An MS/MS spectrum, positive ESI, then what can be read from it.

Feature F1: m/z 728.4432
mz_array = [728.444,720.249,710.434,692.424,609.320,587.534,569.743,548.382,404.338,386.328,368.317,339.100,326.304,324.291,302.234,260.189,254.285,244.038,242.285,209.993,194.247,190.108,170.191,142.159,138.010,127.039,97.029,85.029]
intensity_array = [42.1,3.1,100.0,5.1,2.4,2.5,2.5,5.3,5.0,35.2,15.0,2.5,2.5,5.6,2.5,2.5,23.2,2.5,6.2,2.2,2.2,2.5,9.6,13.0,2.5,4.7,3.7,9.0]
Mass differences fit H2O to 710.434. Formula candidates: C34H66NO15+ 0.85. Top candidate: [M+H]+ of C34H65NO15. If C34H66NO15+: peaks explained: 710.434 C34H64NO14+, 692.424 C34H62NO13+, 548.382 C28H54NO9+, 404.338 C22H46NO5+, 386.328 C22H44NO4+, 368.317 C22H42NO3+, 324.291 C20H38NO2+, 254.285 C17H36N+, 242.285 C16H36N+, 170.191 C11H24N+, 142.159 C9H20N+, 127.039 C6H7O3+, 85.029 C4H5O2+. It comes off at 4.1 min.

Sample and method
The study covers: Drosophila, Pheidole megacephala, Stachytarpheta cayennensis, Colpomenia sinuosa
Mass spectrometer: Q Exactive
Material: insect
Latitude and longitude as deposited: 21.63 N, 158.04 W
Extract: methanol-water (4:1)
Method: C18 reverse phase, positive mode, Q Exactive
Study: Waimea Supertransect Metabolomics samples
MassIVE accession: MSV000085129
